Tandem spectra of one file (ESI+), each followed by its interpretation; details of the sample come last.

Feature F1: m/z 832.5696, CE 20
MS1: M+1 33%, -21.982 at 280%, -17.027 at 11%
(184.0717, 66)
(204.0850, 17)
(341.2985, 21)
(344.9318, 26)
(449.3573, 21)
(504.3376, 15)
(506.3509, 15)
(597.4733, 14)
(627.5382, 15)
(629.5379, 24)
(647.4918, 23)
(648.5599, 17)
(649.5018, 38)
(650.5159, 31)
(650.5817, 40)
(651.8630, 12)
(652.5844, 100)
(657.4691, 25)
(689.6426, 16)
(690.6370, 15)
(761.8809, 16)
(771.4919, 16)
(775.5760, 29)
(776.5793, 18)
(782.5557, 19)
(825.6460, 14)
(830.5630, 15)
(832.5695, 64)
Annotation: Tentatively the lipid PC 38:4 (C46H84NO8P, [M+Na]+). This ion alone may not settle the call. RT 907 s.
Annotated peaks: 690.6370 C44H84NO4+ (loss of C2NaO4P) | 832.5695 C46H84NNaO8P+ (precursor)

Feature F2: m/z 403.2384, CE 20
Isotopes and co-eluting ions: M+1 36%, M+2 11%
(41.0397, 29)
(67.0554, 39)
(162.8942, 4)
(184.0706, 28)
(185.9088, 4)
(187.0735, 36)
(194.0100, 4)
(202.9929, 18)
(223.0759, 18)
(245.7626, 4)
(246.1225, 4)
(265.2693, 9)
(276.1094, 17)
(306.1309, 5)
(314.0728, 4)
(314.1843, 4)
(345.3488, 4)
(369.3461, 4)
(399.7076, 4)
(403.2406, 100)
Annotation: Small ions: 67.0554 C5H7+, 41.0397 C3H5+. No confident formula. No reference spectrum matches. RT 906 s.

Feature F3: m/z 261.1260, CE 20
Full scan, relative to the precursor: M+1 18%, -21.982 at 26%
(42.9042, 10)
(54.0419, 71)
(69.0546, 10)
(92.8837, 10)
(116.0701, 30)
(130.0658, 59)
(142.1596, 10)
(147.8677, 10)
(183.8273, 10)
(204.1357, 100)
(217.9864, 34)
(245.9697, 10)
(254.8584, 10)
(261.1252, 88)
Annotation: Small ions: 142.1596 C9H20N+, 116.0701 C5H10NO2+. No confident formula. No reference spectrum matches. RT 907 s.

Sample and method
Species: Homo sapiens
Acquired on: Bruker TIMS tof MS
Preparation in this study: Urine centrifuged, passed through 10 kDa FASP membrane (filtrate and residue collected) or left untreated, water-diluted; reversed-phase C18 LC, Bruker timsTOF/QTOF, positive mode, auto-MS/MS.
This injection: material: urine; extract: untreated raw urine; factor: Metabolite peak Area; chromatography: Reversed phase; Bruker Intensity Solo 1.8 C18-2 (2.1 × 100 mm 1.8 μm 90 Å); sample source: Urine
Study: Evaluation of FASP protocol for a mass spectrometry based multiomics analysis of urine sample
